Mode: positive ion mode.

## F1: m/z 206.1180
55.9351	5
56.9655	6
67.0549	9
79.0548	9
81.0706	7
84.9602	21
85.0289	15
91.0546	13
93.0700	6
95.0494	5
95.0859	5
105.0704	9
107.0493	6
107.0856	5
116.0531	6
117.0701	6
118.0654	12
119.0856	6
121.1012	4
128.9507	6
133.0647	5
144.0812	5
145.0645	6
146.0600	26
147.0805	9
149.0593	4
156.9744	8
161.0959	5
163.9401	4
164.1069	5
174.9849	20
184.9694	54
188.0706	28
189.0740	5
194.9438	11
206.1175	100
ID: Best ion formula, uncertain: C12H16NO2+. RT 2.1 min.

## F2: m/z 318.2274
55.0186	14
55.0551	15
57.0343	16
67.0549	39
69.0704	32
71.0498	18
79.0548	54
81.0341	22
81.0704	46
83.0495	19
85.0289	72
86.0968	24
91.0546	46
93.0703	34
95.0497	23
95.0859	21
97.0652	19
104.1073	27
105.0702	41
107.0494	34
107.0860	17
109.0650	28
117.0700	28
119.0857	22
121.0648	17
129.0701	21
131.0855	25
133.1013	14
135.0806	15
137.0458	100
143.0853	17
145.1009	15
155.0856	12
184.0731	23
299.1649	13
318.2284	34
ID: A weak lead: CAR 9:0;O, C16H31NO5, [M+H]+. (p = 0.57). RT 2.4 min.

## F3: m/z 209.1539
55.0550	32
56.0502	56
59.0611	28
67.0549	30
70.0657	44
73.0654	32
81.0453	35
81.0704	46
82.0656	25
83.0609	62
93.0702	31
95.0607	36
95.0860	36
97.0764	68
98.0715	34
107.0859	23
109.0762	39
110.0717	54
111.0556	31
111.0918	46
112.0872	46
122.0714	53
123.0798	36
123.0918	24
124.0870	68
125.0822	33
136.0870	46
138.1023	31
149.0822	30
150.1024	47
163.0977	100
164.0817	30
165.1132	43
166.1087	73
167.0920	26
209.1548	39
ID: Fragments with one fitting formula: 150.1024 C8H12N3+, 136.0870 C7H10N3+, 95.0860 C7H11+, 81.0704 C6H9+, 73.0654 C4H9O+. RT 5.2 min.

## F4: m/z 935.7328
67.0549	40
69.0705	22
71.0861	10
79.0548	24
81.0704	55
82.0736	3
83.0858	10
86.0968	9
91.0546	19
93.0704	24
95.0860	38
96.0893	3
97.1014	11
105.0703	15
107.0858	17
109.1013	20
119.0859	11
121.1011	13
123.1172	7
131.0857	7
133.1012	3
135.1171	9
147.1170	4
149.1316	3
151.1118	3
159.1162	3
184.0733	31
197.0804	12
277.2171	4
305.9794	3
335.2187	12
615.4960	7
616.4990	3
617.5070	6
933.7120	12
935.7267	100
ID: Fragments with one fitting formula: 95.0860 C7H11+, 93.0704 C7H9+, 81.0704 C6H9+, 79.0548 C6H7+, 67.0549 C5H7+. RT 5.4 min.

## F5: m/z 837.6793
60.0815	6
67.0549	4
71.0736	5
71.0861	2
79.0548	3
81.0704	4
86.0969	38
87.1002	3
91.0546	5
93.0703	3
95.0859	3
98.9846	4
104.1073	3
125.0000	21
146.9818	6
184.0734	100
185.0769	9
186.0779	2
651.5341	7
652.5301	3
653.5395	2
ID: Fragments with one fitting formula: 86.0969 C5H12N+, 60.0815 C3H10N+. RT 5.6 min.

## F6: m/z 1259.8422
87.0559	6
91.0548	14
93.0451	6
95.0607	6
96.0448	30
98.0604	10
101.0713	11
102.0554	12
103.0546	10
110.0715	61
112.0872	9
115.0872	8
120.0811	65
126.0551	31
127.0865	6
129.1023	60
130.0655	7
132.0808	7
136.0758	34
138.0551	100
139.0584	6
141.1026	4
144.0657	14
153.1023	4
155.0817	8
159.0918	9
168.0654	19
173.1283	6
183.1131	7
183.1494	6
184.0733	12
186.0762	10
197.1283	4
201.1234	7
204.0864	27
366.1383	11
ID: Fragments with one fitting formula: 144.0657 C6H10NO3+, 120.0811 C8H10N+, 110.0715 C5H8N3+, 96.0448 C5H6NO+, 91.0548 C7H7+. Possible markers: 120.0811 (phenylalanine immonium), 110.0715 (histidine immonium). RT 5.9 min.

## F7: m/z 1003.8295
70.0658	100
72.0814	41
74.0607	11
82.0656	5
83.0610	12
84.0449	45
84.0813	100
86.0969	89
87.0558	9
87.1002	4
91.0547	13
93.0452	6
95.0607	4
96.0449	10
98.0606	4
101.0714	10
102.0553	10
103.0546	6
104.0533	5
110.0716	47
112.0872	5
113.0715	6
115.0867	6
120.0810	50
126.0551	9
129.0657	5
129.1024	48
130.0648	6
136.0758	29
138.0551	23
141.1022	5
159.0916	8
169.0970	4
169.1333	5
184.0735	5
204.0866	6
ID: Fragments with one fitting formula: 120.0810 C8H10N+, 110.0716 C5H8N3+, 86.0969 C5H12N+, 84.0813 C5H10N+, 70.0658 C4H8N+. Possible markers: 120.0810 (phenylalanine immonium), 110.0716 (histidine immonium), 84.0813 (lysine or pipecolate immonium). RT 5.9 min.

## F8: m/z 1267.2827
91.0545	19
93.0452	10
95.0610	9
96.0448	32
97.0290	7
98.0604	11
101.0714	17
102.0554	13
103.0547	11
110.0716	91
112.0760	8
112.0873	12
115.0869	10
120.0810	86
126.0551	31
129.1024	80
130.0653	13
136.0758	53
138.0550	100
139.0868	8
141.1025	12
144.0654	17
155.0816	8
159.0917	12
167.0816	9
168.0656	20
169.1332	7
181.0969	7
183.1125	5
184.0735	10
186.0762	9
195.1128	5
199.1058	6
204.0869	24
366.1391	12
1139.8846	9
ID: Fragments with one fitting formula: 126.0551 C6H8NO2+, 120.0810 C8H10N+, 110.0716 C5H8N3+, 96.0448 C5H6NO+, 91.0545 C7H7+. Possible markers: 120.0810 (phenylalanine immonium), 110.0716 (histidine immonium), 91.0545 (benzyl or tropylium). RT 6.0 min.

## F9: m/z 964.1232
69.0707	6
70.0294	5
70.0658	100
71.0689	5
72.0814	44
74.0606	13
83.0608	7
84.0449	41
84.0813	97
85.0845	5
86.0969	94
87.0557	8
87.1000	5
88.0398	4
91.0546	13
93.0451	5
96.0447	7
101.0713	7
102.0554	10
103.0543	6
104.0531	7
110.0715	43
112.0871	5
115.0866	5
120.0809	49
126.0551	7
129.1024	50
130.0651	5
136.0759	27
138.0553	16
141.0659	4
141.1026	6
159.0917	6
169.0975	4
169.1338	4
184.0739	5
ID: Fragments with one fitting formula: 120.0809 C8H10N+, 86.0969 C5H12N+, 84.0813 C5H10N+, 72.0814 C4H10N+, 70.0658 C4H8N+. Possible markers: 120.0809 (phenylalanine immonium), 84.0813 (lysine or pipecolate immonium), 70.0658 (proline immonium). RT 6.0 min.

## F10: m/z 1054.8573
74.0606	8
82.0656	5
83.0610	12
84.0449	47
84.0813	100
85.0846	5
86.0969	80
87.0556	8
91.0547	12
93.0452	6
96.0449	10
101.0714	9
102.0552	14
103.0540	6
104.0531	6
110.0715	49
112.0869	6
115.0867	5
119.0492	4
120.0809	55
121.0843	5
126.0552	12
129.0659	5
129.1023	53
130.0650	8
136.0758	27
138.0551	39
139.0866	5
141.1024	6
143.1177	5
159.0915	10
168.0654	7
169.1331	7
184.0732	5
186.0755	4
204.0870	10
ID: Fragments with one fitting formula: 120.0809 C8H10N+, 110.0715 C5H8N3+, 86.0969 C5H12N+, 84.0813 C5H10N+, 84.0449 C4H6NO+. Possible markers: 120.0809 (phenylalanine immonium), 110.0715 (histidine immonium), 84.0813 (lysine or pipecolate immonium). RT 6.0 min.

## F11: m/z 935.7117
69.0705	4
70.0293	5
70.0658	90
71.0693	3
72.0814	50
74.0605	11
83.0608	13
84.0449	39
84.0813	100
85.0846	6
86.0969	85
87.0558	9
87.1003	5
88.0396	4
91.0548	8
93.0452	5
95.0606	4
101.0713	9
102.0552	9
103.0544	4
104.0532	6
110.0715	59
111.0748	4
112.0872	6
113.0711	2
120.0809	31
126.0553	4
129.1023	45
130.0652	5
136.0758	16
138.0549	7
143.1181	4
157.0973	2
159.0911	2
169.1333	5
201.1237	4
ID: Fragments with one fitting formula: 110.0715 C5H8N3+, 86.0969 C5H12N+, 84.0813 C5H10N+, 72.0814 C4H10N+, 70.0658 C4H8N+. Possible markers: 110.0715 (histidine immonium), 86.0969 (leucine or isoleucine immonium), 84.0813 (lysine or pipecolate immonium). RT 6.1 min.

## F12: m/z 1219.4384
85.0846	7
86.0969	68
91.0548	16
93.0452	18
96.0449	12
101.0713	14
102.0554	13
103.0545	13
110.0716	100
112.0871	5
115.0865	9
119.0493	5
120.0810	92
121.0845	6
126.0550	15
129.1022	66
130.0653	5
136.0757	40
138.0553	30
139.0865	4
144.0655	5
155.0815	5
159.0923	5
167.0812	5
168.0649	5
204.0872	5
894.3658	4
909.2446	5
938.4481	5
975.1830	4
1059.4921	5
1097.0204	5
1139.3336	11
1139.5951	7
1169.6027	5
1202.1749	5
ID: Fragments with one fitting formula: 138.0553 C7H8NO2+, 120.0810 C8H10N+, 110.0716 C5H8N3+, 93.0452 C5H5N2+, 86.0969 C5H12N+. Possible markers: 120.0810 (phenylalanine immonium), 110.0716 (histidine immonium), 86.0969 (leucine or isoleucine immonium). RT 6.1 min.

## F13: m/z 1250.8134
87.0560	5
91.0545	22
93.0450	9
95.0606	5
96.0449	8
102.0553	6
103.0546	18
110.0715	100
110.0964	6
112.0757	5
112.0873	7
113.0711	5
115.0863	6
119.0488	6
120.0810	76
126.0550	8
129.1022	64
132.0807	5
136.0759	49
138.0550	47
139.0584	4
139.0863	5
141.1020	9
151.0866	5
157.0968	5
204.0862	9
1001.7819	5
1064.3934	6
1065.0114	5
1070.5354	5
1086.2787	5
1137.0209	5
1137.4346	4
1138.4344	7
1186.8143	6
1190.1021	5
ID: Fragments with one fitting formula: 120.0810 C8H10N+, 110.0715 C5H8N3+, 103.0546 C8H7+, 93.0450 C5H5N2+, 91.0545 C7H7+. Possible markers: 120.0810 (phenylalanine immonium), 110.0715 (histidine immonium), 91.0545 (benzyl or tropylium). RT 6.2 min.

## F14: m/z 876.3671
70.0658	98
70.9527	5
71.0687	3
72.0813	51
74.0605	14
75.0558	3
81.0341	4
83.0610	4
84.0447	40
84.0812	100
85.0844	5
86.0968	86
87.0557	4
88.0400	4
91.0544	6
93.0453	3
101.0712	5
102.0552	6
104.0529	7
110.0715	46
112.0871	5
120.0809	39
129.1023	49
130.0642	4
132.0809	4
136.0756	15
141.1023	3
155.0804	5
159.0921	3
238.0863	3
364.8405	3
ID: Fragments with one fitting formula: 110.0715 C5H8N3+, 86.0968 C5H12N+, 84.0812 C5H10N+, 72.0813 C4H10N+, 70.0658 C4H8N+. Possible markers: 110.0715 (histidine immonium), 86.0968 (leucine or isoleucine immonium), 84.0812 (lysine or pipecolate immonium). RT 6.2 min.

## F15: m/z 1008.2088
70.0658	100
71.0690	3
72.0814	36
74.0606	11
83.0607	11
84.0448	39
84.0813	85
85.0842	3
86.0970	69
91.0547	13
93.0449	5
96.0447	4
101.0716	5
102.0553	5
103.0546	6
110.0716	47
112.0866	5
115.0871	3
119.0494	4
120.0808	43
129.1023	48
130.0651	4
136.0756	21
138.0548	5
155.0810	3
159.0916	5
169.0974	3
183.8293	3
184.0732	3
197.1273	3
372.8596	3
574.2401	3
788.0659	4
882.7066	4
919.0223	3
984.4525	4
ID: Fragments with one fitting formula: 120.0808 C8H10N+, 110.0716 C5H8N3+, 86.0970 C5H12N+, 84.0813 C5H10N+, 70.0658 C4H8N+. Possible markers: 120.0808 (phenylalanine immonium), 110.0716 (histidine immonium), 84.0813 (lysine or pipecolate immonium). RT 6.2 min.

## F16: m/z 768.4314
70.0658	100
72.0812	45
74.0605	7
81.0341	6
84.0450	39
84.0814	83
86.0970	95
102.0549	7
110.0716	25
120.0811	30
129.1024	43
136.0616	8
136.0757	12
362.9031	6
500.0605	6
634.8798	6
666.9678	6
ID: Fragments with one fitting formula: 129.1024 C6H13N2O+, 86.0970 C5H12N+, 84.0814 C5H10N+, 72.0812 C4H10N+, 70.0658 C4H8N+. Possible markers: 86.0970 (leucine or isoleucine immonium), 84.0814 (lysine or pipecolate immonium), 70.0658 (proline immonium). RT 6.2 min.

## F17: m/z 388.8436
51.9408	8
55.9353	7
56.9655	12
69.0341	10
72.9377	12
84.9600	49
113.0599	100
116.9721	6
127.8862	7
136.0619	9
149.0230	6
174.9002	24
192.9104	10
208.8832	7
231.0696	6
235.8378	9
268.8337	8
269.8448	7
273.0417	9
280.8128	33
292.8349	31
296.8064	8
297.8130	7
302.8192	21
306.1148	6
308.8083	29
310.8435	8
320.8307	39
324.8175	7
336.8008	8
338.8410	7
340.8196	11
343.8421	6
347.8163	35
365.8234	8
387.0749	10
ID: Likely inorganic or metal-containing ion. (p = 0.80). RT 6.4 min.

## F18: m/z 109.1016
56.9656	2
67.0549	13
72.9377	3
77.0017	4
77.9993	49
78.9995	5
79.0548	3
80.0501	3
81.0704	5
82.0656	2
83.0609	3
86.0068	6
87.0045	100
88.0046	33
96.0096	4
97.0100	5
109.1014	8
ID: Neutral losses: C3H6 to 67.0549. Best ion formula, uncertain: C8H13+. Possibly formed in the source. Some main peaks are unassigned, so the spectrum may be mixed. RT 7.5 min.

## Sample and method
Species: Mus musculus
Mass spectrometer: Q Exactive
Study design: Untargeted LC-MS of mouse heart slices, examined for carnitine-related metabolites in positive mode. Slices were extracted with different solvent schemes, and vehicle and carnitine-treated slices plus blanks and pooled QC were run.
Method: C8 column, positive mode, Q Exactive
Material: heart slices
Latitude and longitude as deposited: 35.19 N, 97.44 W
Extract: methanol-water (1:1)
Data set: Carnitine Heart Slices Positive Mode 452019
